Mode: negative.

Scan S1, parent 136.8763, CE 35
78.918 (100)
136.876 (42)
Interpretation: Likely inorganic or metal-containing ion. Confidence 0.80. The spectrum may be mixed. Retention 607 s.

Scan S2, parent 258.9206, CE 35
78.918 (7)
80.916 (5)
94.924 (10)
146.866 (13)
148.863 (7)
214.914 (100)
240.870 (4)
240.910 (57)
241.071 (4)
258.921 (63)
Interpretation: Likely inorganic or metal-containing ion. Confidence 0.80. Retention 609 s.

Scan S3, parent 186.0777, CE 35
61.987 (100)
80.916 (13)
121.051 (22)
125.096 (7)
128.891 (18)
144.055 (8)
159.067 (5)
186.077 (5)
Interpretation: The ion is C9H8N5-. A better scan would help confirm this. Much of the strong signal is not assigned to this ion. Retention 611 s.

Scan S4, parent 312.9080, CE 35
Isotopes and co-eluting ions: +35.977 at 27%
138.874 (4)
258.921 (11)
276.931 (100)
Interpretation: Likely inorganic or metal-containing ion. Confidence 0.80. Retention 616 s.

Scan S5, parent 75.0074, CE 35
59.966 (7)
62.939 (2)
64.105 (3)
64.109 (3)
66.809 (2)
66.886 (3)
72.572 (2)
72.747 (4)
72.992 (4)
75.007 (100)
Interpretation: Likely inorganic or metal-containing ion. Confidence 0.65. The spectrum may be mixed. Retention 619 s.

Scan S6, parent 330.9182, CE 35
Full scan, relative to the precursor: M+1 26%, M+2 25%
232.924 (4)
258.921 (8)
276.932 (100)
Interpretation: Likely inorganic or metal-containing ion. Confidence 0.80. Retention 620 s.

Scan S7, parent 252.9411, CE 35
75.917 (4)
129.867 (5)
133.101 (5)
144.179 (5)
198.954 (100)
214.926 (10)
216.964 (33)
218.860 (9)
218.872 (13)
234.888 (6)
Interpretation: Likely inorganic or metal-containing ion. A better scan would help confirm this. Confidence 0.78. Retention 622 s.

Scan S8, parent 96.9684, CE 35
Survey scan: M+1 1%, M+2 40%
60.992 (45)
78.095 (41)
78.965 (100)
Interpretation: Likely inorganic or metal-containing ion. A better scan would help confirm this. Confidence 0.78. Retention 625 s.

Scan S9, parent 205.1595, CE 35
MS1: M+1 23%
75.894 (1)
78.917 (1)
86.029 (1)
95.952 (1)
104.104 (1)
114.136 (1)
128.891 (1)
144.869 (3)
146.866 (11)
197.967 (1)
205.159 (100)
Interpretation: Tentative composition C14H21O-. A better scan would help confirm this. Retention 626 s.

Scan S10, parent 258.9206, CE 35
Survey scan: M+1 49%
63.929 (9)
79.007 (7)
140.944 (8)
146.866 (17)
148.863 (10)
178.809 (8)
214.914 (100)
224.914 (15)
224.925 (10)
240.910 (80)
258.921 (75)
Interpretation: Likely inorganic or metal-containing ion. Confidence 0.80. Retention 633 s.

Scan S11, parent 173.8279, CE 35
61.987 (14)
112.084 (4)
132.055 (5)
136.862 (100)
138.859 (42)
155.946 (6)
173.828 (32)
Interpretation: Likely inorganic or metal-containing ion. Confidence 0.80. Retention 639 s.

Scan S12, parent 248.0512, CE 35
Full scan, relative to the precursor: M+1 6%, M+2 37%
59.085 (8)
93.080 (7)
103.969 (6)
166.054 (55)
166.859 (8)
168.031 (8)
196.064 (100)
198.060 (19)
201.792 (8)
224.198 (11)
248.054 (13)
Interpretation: Likely inorganic or metal-containing ion. A better scan would help confirm this. Confidence 0.78. Retention 643 s.

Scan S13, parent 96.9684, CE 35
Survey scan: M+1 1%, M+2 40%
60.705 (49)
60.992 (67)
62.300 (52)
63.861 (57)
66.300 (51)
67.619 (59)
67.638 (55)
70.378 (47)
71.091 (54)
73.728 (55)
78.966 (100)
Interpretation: Likely inorganic or metal-containing ion. A better scan would help confirm this. Confidence 0.78. Retention 648 s.

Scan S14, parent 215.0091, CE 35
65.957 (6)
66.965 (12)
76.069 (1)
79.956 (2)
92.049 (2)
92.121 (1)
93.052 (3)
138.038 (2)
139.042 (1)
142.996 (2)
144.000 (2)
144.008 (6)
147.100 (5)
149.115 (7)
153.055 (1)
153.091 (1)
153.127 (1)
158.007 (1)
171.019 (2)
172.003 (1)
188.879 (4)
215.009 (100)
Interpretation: Tentative composition C10H3N2O4-. The call may need more than this one scan. The spectrum may be mixed. Retention 650 s.

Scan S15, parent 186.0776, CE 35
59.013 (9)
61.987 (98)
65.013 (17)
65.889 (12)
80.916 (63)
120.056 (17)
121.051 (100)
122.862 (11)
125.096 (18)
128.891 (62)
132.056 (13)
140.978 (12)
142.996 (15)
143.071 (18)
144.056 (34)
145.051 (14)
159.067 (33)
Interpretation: The ion is C9H8N5-. A better scan would help confirm this. Retention 650 s.

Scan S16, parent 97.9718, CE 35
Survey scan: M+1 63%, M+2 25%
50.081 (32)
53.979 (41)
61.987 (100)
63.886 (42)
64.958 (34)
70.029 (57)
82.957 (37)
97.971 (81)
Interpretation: Likely inorganic or metal-containing ion. Confidence 0.65. Retention 653 s.

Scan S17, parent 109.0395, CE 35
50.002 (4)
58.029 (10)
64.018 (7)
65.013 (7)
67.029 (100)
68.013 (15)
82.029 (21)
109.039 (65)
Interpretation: Losses from the precursor: C2H2O to 67.029. The spectrum may be mixed. Retention 662 s.

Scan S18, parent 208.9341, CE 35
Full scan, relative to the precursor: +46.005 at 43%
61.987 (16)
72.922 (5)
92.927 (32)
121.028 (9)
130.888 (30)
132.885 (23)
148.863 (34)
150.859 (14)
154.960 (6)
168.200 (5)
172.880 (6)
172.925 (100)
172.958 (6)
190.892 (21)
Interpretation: Likely inorganic or metal-containing ion. Confidence 0.80. Retention 668 s.

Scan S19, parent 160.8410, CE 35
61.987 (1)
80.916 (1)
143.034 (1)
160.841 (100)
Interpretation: Likely inorganic or metal-containing ion. Confidence 0.80. Retention 669 s.

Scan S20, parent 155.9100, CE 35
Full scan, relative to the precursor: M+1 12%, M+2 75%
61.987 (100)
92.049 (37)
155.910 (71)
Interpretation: Likely inorganic or metal-containing ion. Confidence 0.80. Retention 670 s.

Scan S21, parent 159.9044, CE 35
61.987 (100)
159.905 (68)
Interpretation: Likely inorganic or metal-containing ion. Confidence 0.80. Retention 673 s.

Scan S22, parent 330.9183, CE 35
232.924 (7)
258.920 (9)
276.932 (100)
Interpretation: Likely inorganic or metal-containing ion. Confidence 0.80. Retention 674 s.

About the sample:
Mass spectrometer: Q Exactive
Method: HILIC negative mode DDA
Run type: blank
Data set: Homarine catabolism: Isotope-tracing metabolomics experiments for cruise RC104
